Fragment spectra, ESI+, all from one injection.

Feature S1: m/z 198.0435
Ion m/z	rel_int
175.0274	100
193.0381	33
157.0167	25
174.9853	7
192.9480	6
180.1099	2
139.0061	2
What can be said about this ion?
Reads as metal adduct ion. Retention 136 s.

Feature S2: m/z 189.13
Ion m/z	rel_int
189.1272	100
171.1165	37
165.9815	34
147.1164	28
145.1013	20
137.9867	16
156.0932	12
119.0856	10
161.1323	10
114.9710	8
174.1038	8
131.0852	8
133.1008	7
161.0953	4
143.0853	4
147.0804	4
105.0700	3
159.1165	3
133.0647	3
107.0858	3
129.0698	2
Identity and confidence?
Unassigned. Retention 110 s.

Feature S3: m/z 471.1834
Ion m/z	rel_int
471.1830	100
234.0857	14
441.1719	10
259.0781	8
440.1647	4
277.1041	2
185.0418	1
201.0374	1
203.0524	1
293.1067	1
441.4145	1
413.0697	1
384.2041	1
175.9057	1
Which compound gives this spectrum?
No annotation. Retention 121 s.

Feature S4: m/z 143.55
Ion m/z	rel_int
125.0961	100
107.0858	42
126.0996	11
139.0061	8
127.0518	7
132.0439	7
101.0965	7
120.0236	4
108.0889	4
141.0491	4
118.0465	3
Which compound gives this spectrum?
Not annotated. Retention 164 s.

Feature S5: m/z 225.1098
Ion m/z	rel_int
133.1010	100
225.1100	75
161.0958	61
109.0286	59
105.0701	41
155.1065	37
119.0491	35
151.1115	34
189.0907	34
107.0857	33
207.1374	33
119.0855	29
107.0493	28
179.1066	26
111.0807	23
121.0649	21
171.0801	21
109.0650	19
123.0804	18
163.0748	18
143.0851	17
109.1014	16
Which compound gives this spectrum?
By mass alone: 155.1065 C9H15O2+, 111.0807 C7H11O+, 109.1014 C8H13+. Retention 189 s.

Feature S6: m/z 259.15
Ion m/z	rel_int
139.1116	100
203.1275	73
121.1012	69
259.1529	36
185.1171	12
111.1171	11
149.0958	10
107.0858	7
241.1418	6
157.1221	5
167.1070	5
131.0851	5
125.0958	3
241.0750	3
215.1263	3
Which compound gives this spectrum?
By mass alone: 107.0858 C8H11+. Retention 182 s.

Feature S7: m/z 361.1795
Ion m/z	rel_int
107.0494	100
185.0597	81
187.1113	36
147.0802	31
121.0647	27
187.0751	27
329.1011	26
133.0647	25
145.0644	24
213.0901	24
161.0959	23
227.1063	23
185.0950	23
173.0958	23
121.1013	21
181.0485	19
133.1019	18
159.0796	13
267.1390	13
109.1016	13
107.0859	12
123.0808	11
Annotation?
By mass alone: 123.0808 C8H11O+, 121.0647 C8H9O+, 109.1016 C8H13+, 107.0859 C8H11+, 107.0494 C7H7O+. Retention 200 s.

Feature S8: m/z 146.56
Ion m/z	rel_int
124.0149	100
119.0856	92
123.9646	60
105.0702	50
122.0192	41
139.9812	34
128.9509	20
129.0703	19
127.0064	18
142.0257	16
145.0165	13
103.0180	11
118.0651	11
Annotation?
No annotation. Retention 125 s.

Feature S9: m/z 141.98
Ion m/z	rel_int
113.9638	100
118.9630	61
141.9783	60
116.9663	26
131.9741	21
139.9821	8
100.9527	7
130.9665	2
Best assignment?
Reads as inorganic or metal-containing ion. Retention 127 s.

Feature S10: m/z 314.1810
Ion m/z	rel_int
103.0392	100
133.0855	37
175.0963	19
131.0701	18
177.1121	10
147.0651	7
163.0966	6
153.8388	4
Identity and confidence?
By mass alone: 163.0966 C7H15O4+, 133.0855 C6H13O3+, 103.0392 C4H7O3+. Retention 55 s.

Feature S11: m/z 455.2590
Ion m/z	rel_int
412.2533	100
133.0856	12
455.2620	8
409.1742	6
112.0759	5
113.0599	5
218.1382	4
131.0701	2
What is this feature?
By mass alone: 133.0856 C6H13O3+. Retention 127 s.

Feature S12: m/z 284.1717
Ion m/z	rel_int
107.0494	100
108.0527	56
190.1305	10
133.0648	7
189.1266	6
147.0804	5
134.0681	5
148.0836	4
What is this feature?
By mass alone: 107.0494 C7H7O+. Retention 200 s.

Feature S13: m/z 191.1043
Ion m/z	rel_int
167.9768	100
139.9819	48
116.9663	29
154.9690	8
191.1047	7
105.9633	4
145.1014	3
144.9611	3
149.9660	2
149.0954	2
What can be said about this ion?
Reads as inorganic or metal-containing ion. Retention 57 s.

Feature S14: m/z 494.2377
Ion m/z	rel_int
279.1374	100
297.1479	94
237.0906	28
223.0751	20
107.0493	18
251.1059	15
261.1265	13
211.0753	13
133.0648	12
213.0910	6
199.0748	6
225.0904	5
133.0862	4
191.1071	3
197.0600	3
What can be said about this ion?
By mass alone: 107.0493 C7H7O+. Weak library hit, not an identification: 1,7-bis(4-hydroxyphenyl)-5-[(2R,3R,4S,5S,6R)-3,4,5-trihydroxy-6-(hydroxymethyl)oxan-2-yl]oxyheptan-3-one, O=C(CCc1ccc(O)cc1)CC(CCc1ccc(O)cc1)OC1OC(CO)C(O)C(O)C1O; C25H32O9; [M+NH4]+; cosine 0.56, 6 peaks. Retention 178 s.

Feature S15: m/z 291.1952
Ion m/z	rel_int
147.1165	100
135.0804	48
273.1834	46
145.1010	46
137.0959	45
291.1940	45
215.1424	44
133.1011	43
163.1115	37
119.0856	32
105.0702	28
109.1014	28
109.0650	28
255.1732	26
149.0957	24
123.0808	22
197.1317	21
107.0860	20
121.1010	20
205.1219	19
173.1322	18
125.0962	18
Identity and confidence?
By mass alone: 173.1322 C13H17+, 163.1115 C11H15O+, 149.0957 C10H13O+, 147.1165 C11H15+, 145.1010 C11H13+, 137.0959 C9H13O+, 135.0804 C9H11O+, 133.1011 C10H13+, 125.0962 C8H13O+, 123.0808 C8H11O+, 119.0856 C9H11+, 109.1014 C8H13+, 109.0650 C7H9O+, 107.0860 C8H11+, 105.0702 C8H9+. Retention 190 s.

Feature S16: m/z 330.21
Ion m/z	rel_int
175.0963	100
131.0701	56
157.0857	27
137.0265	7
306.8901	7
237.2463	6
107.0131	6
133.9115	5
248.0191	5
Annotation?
By mass alone: 157.0857 C8H13O3+, 131.0701 C6H11O3+. Retention 70 s.

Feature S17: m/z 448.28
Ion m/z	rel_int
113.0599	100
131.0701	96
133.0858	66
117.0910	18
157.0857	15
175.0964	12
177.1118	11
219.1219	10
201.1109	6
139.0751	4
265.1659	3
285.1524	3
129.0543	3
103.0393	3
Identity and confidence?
By mass alone: 157.0857 C8H13O3+, 133.0858 C6H13O3+, 131.0701 C6H11O3+, 117.0910 C6H13O2+, 113.0599 C6H9O2+. Retention 130 s.

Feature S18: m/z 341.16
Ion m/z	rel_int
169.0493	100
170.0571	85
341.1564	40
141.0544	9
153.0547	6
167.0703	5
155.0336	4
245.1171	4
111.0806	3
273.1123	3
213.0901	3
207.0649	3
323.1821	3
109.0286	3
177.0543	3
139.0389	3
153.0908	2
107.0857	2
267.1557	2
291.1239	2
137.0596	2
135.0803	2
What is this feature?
By mass alone: 153.0547 C8H9O3+, 141.0544 C7H9O3+. Retention 174 s.

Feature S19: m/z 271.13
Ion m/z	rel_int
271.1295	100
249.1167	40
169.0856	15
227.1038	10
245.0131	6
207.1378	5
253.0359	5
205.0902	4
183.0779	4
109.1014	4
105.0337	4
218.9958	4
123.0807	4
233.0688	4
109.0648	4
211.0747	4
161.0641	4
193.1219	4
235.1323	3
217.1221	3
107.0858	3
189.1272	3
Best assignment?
By mass alone: 123.0807 C8H11O+, 109.1014 C8H13+, 109.0648 C7H9O+, 107.0858 C8H11+. Retention 151 s.

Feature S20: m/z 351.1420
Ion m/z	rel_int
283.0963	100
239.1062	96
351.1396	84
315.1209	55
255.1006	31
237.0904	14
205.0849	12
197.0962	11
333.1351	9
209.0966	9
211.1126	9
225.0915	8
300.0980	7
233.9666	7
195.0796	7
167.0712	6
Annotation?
Unknown. Retention 110 s.

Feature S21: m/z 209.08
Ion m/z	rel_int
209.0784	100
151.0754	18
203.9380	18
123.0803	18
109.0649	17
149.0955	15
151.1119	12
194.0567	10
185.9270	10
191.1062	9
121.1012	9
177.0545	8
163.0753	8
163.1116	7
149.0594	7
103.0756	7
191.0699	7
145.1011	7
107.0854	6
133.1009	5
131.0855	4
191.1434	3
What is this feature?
By mass alone: 151.0754 C9H11O2+, 133.1009 C10H13+, 131.0855 C10H11+, 123.0803 C8H11O+, 109.0649 C7H9O+, 107.0854 C8H11+, 103.0756 C5H11O2+. Retention 37 s.

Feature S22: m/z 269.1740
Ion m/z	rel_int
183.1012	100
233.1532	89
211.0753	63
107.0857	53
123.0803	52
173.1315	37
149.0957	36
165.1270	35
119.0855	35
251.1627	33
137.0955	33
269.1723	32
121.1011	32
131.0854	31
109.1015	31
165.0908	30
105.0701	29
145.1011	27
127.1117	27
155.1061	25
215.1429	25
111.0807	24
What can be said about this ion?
By mass alone: 165.1270 C11H17O+, 149.0957 C10H13O+, 127.1117 C8H15O+, 123.0803 C8H11O+, 119.0855 C9H11+, 111.0807 C7H11O+, 109.1015 C8H13+, 107.0857 C8H11+, 105.0701 C8H9+. Retention 193 s.

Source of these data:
Organisms in the study include: Homo sapiens, Felis catus
MS platform: qExactive
Preparation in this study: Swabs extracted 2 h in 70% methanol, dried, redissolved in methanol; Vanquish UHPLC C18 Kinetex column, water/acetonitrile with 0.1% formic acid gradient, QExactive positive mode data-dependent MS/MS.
Sample: method: C18 reversed phase, positive mode, QExactive, data-dependent MS/MS; extract: 70% methanol swab extract
Title: Fermentation Festival Samples GNPS
Keywords: Fermentation
